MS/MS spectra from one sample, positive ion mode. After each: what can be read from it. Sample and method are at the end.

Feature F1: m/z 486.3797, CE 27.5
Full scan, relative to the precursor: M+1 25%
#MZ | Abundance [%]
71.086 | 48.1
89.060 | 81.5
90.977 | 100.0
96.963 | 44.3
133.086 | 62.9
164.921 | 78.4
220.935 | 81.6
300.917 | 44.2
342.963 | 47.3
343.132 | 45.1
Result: Ion formula probably C27H52NO6+. This spectrum alone may not be enough to confirm it. Some main peaks are unassigned, so the spectrum may be mixed. Retention time: 2.5 min.

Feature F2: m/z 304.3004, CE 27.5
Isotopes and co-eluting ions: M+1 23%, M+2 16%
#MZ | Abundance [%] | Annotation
58.066 | 9.9 | C3H8N+
65.940 | 4.5 | 
87.045 | 4.0 | 
90.977 | 2.7 | 
91.055 | 26.0 | C7H7+
96.965 | 3.0 | 
111.117 | 2.5 | C8H15+
182.118 | 9.9 | 
212.238 | 23.6 | C14H30N+ (C7H8 lost)
304.300 | 100.0 | precursor
Result: [M]+ of C21H38N; a weak lead is Benzododecinium, CCCCCCCCCCCC[N+](C)(C)Cc1ccccc1 or something close to it. This spectrum alone may not be enough to confirm it. Retention time: 3.4 min.
Possible structures for C21H38N [M]+ (probability): Benzododecinium, CCCCCCCCCCCC[N+](C)(C)Cc1ccccc1: 60% | something else: 40%

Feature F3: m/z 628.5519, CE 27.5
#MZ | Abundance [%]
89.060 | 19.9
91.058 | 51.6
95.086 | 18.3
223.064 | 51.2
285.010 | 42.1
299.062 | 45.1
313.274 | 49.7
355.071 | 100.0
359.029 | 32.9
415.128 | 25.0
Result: Likely siloxane background ion. The spectrum may be mixed. Retention time: 5.3 min.

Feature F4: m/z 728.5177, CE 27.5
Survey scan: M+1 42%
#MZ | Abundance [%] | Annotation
57.071 | 19.2 | C4H9+
71.086 | 21.1 | C5H11+
83.086 | 16.2 | C6H11+
85.102 | 16.9 | C6H13+
89.060 | 100.0 | C4H9O2+
121.102 | 16.6 | 
133.086 | 81.6 | C6H13O3+
135.117 | 62.9 | 
149.117 | 20.1 | 
177.113 | 20.8 | C8H17O4+
Result: Ion formula probably C36H74NO13+. This spectrum alone may not be enough to confirm it. Retention time: 5.9 min.
Possible structures for C36H70O13 [M+NH4]+ (probability): CCCCCCCCCC(=O)OCCOCCOCCOCCOCCOCCOCCOCCOCCOCCOC(=O)CCCCC: 12% | CCCCC(CC)C(=O)OCCOCCOCCOCCOCCOCCOCCOCCOCCOCCOC(=O)C(CC)CCCC: 8% | CCCCCCCC(=O)OCCOCCOCCOCCOCCOCCOCCOCCOCCOCCOC(=O)C(CC)CCCC: 4% | something else: 76%

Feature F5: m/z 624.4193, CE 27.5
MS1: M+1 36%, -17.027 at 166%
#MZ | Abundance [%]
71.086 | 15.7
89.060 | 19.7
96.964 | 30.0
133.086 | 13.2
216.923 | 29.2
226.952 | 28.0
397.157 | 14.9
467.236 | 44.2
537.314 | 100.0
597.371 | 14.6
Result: Composition C38H59NO4P+; not identified further. This ion alone may not settle the call. Retention time: 9.6 min.

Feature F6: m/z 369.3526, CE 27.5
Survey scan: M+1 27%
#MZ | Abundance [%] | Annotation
81.071 | 16.0 | C6H9+
95.086 | 18.8 | C7H11+
109.102 | 19.6 | C8H13+
135.117 | 19.3 | 
147.117 | 28.5 | C11H15+
161.133 | 29.0 | C12H17+
164.921 | 24.2 | 
175.149 | 15.6 | C13H19+
327.079 | 100.0 | 
369.353 | 44.4 | precursor
Result: Composition C27H45+; not identified further. Likely class: Steroids and steroid derivatives. Retention time: 10.3 min.
Possible structures (probability): Cholesterol, CC(C)CCCC(C)C1CCC2C3CC=C4CC(O)CCC4(C)C3CCC12C as [M+H-H2O]+: 30% | 5-beta-cholestan-3-beta,6-beta-diol, CC(C)CCCC(C)C1CCC2C3CC(O)C4CC(O)CCC4(C)C3CCC12C as [M+H-2H2O]+: 9% | CC(C)CCCC(C)C1CCC2C3CCC4CC(O)CC(O)C4(C)C3CCC12C as [M+H-2H2O]+: 4% | 5beta-cholestane-3alpha,7alpha-diol, CC(C)CCCC(C)C1CCC2C3C(O)CC4CC(O)CCC4(C)C3CCC12C as [M+H-2H2O]+: 3% | something else: 54%

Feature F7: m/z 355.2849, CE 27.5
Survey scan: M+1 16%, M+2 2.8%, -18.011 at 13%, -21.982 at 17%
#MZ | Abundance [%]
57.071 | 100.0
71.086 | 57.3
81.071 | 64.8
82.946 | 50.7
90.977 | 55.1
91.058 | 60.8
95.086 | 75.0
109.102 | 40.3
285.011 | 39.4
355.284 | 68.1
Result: By mass alone: 109.102 C8H13+, 95.086 C7H11+, 81.071 C6H9+, 71.086 C5H11+. Formula: undetermined. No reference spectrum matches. Retention time: 11.8 min.

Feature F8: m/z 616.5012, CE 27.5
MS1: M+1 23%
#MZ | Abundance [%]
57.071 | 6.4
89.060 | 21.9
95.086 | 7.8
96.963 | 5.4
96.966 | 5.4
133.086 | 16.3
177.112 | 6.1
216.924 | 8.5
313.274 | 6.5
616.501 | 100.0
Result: Ion formula probably C37H68NaO5+. Retention time: 12.5 min.

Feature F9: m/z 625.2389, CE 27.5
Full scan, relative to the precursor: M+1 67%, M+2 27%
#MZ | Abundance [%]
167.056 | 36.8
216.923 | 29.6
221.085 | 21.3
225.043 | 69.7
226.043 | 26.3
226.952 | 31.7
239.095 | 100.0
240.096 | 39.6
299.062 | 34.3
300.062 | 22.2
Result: Formula: undetermined. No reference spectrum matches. Retention time: 12.6 min.

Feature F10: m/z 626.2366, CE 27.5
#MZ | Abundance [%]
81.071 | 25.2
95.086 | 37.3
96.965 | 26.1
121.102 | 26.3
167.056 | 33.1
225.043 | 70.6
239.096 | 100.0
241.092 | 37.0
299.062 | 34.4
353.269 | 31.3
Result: By mass alone: 95.086 C7H11+, 81.071 C6H9+. Formula: undetermined. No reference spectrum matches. The spectrum may be mixed. Retention time: 12.6 min.

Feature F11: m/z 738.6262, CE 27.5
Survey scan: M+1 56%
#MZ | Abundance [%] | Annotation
57.071 | 44.8 | C4H9+
67.055 | 45.5 | C5H7+
81.071 | 80.8 | C6H9+
95.086 | 51.9 | C7H11+
109.102 | 100.0 | C8H13+
173.118 | 39.6 | C9H17O3+
439.343 | 67.8 | C26H47O5+
465.359 | 96.2 | C28H49O5+
467.374 | 45.2 | C28H51O5+
549.489 | 70.5 | C35H65O4+
Result: [M+NH4]+ of C44H80O7; a weak lead is CCCCCC=CCC=CCCCCCCCC(=O)OCC(CO)COC(=O)CCCC(=O)OC(CCCCCCCC)CCCCCCCC or something close to it. Retention time: 12.8 min.

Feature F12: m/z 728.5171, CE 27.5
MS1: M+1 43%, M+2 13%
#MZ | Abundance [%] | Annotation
57.071 | 10.6 | C4H9+
83.086 | 16.1 | C6H11+
89.060 | 65.0 | C4H9O2+
107.086 | 20.1 | C8H11+
121.102 | 26.7 | 
133.086 | 64.1 | C6H13O3+
135.117 | 100.0 | 
149.118 | 15.9 | 
177.113 | 14.4 | C8H17O4+
191.180 | 24.2 | C14H23+
Result: Ion formula probably C36H74NO13+. This spectrum alone may not be enough to confirm it. Retention time: 14.4 min.
Possible structures for C36H70O13 [M+NH4]+ (probability): CCCCCCCCCC(=O)OCCOCCOCCOCCOCCOCCOCCOCCOCCOCCOC(=O)CCCCC: 12% | CCCCC(CC)C(=O)OCCOCCOCCOCCOCCOCCOCCOCCOCCOCCOC(=O)C(CC)CCCC: 8% | CCCCCCCC(=O)OCCOCCOCCOCCOCCOCCOCCOCCOCCOCCOC(=O)C(CC)CCCC: 4% | something else: 76%

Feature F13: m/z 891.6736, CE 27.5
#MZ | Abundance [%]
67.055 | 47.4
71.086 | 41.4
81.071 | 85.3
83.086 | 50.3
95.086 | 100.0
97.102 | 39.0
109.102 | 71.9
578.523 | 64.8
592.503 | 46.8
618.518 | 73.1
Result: By mass alone: 109.102 C8H13+, 97.102 C7H13+, 95.086 C7H11+, 83.086 C6H11+, 81.071 C6H9+, 71.086 C5H11+, 67.055 C5H7+. Formula: undetermined. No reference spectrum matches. The spectrum may be mixed. Retention time: 17.7 min.

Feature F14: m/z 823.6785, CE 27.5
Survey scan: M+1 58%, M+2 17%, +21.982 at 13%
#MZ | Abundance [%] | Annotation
81.071 | 7.4 | C6H9+
95.086 | 9.8 | C7H11+
519.442 | 12.1 | 
521.458 | 8.0 | 
541.424 | 14.4 | C33H58NaO4+
543.440 | 8.1 | C33H60NaO4+
547.473 | 10.0 | 
569.455 | 11.8 | C35H62NaO4+
623.502 | 8.8 | C39H68NaO4+
823.680 | 100.0 | precursor
Result: Ion formula probably C51H92NaO6+. Retention time: 18.4 min.

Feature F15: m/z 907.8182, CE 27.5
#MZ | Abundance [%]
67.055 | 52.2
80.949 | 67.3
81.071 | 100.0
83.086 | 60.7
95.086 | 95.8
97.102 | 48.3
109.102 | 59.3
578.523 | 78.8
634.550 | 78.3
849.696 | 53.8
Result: By mass alone: 109.102 C8H13+, 97.102 C7H13+, 95.086 C7H11+, 83.086 C6H11+, 81.071 C6H9+, 67.055 C5H7+. Formula: undetermined. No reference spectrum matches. The spectrum may be mixed. Retention time: 18.5 min.

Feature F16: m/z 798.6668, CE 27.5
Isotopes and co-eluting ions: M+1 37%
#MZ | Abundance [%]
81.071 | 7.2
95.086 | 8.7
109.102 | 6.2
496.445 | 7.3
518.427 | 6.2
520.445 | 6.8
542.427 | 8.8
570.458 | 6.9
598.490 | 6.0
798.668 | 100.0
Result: Composition C49H90NaO6+; not identified further. Likely class: Glycerolipids. The selected precursor is its M+1 isotope peak. Retention time: 18.6 min.

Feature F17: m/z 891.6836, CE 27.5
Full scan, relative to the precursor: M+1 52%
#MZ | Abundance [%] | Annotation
67.055 | 31.9 | C5H7+
81.071 | 52.4 | C6H9+
83.086 | 28.7 | C6H11+
95.086 | 57.6 | C7H11+
109.102 | 31.8 | C8H13+
578.523 | 34.0 | C39H71K+•
589.512 | 24.6 | 
611.493 | 32.9 | 
623.494 | 27.4 | 
823.680 | 100.0 | 
Result: Composition C55H96KO6+; not identified further. Likely class: Glycerolipids. This ion alone may not settle the call. Retention time: 19.1 min.

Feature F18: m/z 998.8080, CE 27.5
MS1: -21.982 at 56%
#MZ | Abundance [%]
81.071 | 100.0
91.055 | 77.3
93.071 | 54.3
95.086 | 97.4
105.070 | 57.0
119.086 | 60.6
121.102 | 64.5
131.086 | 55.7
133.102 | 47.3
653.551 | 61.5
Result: By mass alone: 133.102 C10H13+, 131.086 C10H11+, 119.086 C9H11+, 105.070 C8H9+, 95.086 C7H11+, 93.071 C7H9+, 91.055 C7H7+, 81.071 C6H9+. Often a marker: 91.055 (benzyl or tropylium); isomers are possible. Formula: undetermined. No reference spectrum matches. Retention time: 19.3 min.

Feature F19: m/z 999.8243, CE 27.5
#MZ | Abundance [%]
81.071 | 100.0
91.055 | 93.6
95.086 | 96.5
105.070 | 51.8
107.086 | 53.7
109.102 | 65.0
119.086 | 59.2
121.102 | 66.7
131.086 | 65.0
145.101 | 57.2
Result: Ion formula probably C65H108NO6+. Retention time: 19.3 min.

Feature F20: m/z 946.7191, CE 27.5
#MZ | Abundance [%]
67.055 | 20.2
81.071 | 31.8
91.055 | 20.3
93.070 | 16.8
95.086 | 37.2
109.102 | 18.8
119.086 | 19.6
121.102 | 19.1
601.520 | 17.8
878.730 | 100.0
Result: By mass alone: 119.086 C9H11+, 109.102 C8H13+, 95.086 C7H11+, 93.070 C7H9+, 91.055 C7H7+, 81.071 C6H9+, 67.055 C5H7+. Often a marker: 91.055 (benzyl or tropylium); isomers are possible. Formula: undetermined. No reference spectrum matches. The spectrum may be mixed. Retention time: 19.4 min.

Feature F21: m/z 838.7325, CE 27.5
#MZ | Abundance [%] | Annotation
67.055 | 51.9 | C5H7+
69.071 | 53.9 | C5H9+
81.071 | 98.2 | C6H9+
83.086 | 69.1 | C6H11+
95.086 | 100.0 | C7H11+
97.102 | 47.2 | C7H13+
109.102 | 46.4 | C8H13+
121.102 | 60.6 | 
123.117 | 40.8 | 
135.117 | 39.4 | 
Result: Ion formula probably C54H96NO5+. This ion alone may not settle the call. Retention time: 19.5 min.

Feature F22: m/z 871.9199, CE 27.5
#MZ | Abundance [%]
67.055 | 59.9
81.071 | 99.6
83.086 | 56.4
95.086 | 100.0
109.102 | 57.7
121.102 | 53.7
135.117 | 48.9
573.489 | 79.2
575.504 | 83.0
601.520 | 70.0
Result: By mass alone: 109.102 C8H13+, 95.086 C7H11+, 83.086 C6H11+, 81.071 C6H9+, 67.055 C5H7+. Formula: undetermined. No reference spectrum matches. The spectrum may be mixed. Retention time: 19.5 min.

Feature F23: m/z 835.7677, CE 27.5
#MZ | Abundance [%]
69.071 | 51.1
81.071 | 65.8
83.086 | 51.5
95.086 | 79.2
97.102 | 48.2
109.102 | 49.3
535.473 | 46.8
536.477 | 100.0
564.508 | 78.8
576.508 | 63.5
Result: By mass alone: 109.102 C8H13+, 97.102 C7H13+, 95.086 C7H11+, 83.086 C6H11+, 81.071 C6H9+, 69.071 C5H9+. Formula: undetermined. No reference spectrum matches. Retention time: 19.6 min.

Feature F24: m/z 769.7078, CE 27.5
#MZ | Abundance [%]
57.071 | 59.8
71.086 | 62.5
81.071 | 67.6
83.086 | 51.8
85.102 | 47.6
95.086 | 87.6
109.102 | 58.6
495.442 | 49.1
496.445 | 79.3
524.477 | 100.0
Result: By mass alone: 109.102 C8H13+, 95.086 C7H11+, 85.102 C6H13+, 83.086 C6H11+, 81.071 C6H9+, 71.086 C5H11+. Formula: undetermined. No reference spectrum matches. Retention time: 19.6 min.

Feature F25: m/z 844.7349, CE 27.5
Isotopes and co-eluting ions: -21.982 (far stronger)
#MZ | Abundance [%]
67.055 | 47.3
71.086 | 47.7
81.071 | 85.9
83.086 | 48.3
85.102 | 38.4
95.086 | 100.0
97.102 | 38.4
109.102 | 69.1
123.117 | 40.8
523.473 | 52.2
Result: By mass alone: 109.102 C8H13+, 97.102 C7H13+, 95.086 C7H11+, 85.102 C6H13+, 83.086 C6H11+, 81.071 C6H9+, 71.086 C5H11+, 67.055 C5H7+. Formula: undetermined. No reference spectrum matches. Retention time: 19.8 min.

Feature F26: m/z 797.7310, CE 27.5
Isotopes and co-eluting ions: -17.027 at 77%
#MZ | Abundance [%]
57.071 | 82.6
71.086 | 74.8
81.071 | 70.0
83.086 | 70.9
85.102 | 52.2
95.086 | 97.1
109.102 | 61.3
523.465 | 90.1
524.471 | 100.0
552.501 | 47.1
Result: By mass alone: 109.102 C8H13+, 95.086 C7H11+, 85.102 C6H13+, 83.086 C6H11+, 81.071 C6H9+, 71.086 C5H11+. Formula: undetermined. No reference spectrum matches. Retention time: 20.0 min.

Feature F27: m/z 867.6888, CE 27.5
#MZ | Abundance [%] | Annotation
81.071 | 90.6 | C6H9+
83.086 | 67.0 | C6H11+
95.086 | 100.0 | C7H11+
109.102 | 59.7 | C8H13+
563.497 | 65.5 | C38H68K+
565.511 | 63.1 | 
584.474 | 65.5 | 
585.479 | 81.6 | 
587.494 | 62.6 | 
625.509 | 85.2 | 
Result: Ion formula probably C53H96KO6+. The spectrum may be mixed. Retention time: 20.1 min.

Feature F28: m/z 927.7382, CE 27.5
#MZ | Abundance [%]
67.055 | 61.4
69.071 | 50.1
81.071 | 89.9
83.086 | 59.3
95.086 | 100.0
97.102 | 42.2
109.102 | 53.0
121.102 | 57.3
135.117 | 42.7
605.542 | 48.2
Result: By mass alone: 109.102 C8H13+, 97.102 C7H13+, 95.086 C7H11+, 83.086 C6H11+, 81.071 C6H9+, 69.071 C5H9+, 67.055 C5H7+. Formula: undetermined. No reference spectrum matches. The spectrum may be mixed. Retention time: 20.2 min.

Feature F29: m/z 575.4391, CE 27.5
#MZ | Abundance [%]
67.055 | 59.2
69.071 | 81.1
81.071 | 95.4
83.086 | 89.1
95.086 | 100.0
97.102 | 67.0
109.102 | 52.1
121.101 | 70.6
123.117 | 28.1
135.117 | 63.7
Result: By mass alone: 109.102 C8H13+, 97.102 C7H13+, 95.086 C7H11+, 83.086 C6H11+, 81.071 C6H9+, 69.071 C5H9+, 67.055 C5H7+. Candidate ion formulas, none certain: C29H59N4O7+ (100% of fragment height). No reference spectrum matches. The spectrum may be mixed. Retention time: 20.4 min.

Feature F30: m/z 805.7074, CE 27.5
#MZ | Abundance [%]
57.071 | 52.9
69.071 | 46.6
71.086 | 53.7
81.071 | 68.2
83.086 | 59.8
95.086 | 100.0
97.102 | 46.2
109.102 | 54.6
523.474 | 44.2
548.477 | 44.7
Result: By mass alone: 109.102 C8H13+, 97.102 C7H13+, 95.086 C7H11+, 83.086 C6H11+, 81.071 C6H9+, 71.086 C5H11+, 69.071 C5H9+, 57.071 C4H9+. Formula: undetermined. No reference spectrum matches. Retention time: 20.6 min.

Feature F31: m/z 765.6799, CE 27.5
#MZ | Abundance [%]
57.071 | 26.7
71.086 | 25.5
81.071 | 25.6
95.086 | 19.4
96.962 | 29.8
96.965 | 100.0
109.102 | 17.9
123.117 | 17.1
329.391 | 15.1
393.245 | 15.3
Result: By mass alone: 109.102 C8H13+, 95.086 C7H11+, 81.071 C6H9+, 71.086 C5H11+. Formula: undetermined. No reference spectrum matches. Retention time: 20.7 min.

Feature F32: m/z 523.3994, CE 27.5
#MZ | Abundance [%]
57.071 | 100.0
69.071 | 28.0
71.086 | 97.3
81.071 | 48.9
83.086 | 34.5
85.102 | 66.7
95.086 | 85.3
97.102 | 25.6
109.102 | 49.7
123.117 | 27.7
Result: By mass alone: 109.102 C8H13+, 97.102 C7H13+, 95.086 C7H11+, 85.102 C6H13+, 83.086 C6H11+, 81.071 C6H9+, 71.086 C5H11+, 69.071 C5H9+. Formula: undetermined. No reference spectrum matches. The spectrum may be mixed. Retention time: 20.7 min.

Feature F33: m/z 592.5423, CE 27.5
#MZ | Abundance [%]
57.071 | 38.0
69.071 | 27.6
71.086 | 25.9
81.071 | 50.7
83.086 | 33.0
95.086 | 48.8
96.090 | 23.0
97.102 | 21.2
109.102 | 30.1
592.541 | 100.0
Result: By mass alone: 109.102 C8H13+, 97.102 C7H13+, 95.086 C7H11+, 83.086 C6H11+, 81.071 C6H9+, 71.086 C5H11+, 69.071 C5H9+. Formula: undetermined. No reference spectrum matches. Retention time: 20.7 min.

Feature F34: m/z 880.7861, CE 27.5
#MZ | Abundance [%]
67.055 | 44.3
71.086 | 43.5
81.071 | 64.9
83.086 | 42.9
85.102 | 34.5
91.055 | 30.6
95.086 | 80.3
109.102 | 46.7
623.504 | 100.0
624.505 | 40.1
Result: By mass alone: 109.102 C8H13+, 95.086 C7H11+, 91.055 C7H7+, 85.102 C6H13+, 83.086 C6H11+, 81.071 C6H9+, 71.086 C5H11+, 67.055 C5H7+. Often a marker: 91.055 (benzyl or tropylium); isomers are possible. Formula: undetermined. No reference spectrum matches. The spectrum may be mixed. Retention time: 21.2 min.

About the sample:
Species: Homo sapiens
Acquired on: Thermo Q Exactive Orbitrap
Study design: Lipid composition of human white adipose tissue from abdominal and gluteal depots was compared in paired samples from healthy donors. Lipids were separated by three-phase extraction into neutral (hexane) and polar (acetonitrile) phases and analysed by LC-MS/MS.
Clinical group: healthy
Extract: hexane phase (neutral lipids)
Material: adipose tissue
This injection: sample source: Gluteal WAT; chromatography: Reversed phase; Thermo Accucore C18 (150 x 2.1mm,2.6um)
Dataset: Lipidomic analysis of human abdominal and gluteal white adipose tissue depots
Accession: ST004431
